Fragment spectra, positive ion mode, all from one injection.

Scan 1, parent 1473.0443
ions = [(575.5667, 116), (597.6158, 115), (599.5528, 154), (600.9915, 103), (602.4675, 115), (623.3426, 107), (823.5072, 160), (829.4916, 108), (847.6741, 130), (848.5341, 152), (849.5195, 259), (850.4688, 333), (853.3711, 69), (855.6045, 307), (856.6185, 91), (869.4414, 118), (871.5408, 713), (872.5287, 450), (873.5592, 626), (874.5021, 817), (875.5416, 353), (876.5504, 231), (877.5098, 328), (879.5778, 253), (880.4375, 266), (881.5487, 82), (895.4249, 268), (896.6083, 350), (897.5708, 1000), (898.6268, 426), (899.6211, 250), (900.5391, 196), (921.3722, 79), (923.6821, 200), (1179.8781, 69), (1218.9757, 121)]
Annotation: Best ion formula, uncertain: C81H152NO17P2+. This ion alone may not settle the call. Some main peaks are unassigned, so the spectrum may be mixed. Retention 3980 s.

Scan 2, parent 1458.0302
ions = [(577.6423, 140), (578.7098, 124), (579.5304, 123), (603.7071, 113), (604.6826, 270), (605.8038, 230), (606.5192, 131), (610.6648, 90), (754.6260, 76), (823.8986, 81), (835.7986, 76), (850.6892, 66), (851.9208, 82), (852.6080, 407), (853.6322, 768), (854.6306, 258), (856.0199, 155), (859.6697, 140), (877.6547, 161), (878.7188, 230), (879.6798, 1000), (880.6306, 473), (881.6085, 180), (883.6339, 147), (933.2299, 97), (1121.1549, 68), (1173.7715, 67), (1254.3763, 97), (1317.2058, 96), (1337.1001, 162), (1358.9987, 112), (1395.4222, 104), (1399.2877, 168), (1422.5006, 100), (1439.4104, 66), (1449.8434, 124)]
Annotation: Best ion formula, uncertain: C81H151O17P2+. This ion alone may not settle the call. Some main peaks are unassigned, so the spectrum may be mixed. Retention 4033 s.

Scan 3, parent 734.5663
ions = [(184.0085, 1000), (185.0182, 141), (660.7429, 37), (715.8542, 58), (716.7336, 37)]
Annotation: Composition C40H81NO8P+; not identified further. Retention 4083 s.

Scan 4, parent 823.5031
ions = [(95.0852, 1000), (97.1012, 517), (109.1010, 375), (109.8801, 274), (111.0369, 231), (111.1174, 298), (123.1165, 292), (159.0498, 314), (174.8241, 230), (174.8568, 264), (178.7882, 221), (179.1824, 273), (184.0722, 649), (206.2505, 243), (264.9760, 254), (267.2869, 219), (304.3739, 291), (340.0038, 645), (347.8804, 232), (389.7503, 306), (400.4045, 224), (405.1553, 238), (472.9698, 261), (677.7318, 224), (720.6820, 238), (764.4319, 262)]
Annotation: Losses from the precursor: C3H9N to 764.4319. Small ions: 123.1165 C9H15+, 111.1174 C8H15+, 109.1010 C8H13+, 97.1012 C7H13+, 95.0852 C7H11+. Retention 4094 s.

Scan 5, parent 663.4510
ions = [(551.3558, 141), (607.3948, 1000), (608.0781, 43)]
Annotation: Composition C42H64O4P+; not identified further. This scan alone may not settle the call. Retention 4098 s.

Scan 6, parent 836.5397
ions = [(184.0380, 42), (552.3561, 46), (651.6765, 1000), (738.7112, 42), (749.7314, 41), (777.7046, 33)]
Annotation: Composition C46H79NO10P+; not identified further. This scan alone may not settle the call. Some main peaks are unassigned, so the spectrum may be mixed. Retention 4151 s.

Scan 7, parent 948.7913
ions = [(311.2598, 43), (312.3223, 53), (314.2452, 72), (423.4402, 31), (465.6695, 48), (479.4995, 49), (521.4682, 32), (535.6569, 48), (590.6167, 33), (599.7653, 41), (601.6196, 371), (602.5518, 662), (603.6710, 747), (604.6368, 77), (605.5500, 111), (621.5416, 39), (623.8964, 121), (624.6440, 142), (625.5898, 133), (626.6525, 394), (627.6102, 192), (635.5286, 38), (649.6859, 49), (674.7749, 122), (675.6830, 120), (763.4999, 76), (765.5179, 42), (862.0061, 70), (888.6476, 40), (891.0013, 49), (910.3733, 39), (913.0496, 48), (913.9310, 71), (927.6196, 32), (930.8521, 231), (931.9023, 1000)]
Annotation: Best ion formula, uncertain: C61H104NO6+. The selected precursor is its M+2 isotope peak. Retention 4188 s.

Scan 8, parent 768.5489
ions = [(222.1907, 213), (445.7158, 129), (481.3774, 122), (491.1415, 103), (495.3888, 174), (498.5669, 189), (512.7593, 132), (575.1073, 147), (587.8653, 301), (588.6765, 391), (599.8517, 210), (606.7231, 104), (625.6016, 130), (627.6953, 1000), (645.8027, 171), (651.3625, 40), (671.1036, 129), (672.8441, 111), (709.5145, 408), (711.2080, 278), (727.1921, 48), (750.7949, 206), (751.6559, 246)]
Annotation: Best ion formula, uncertain: C43H79NO8P+. This scan alone may not settle the call. Retention 4228 s.

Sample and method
Source: Mus musculus
Mass spectrometer: LTQ Orbitrap Velos
Sample metadata: strain: C57BL/6J; material: brain cortex; treatment: mock (PBS); method: LC-MS/MS lipidomics, positive mode, C18 150 mm; extract: MPLEx chloroform/methanol, lipid phase; time: 2 days
Study: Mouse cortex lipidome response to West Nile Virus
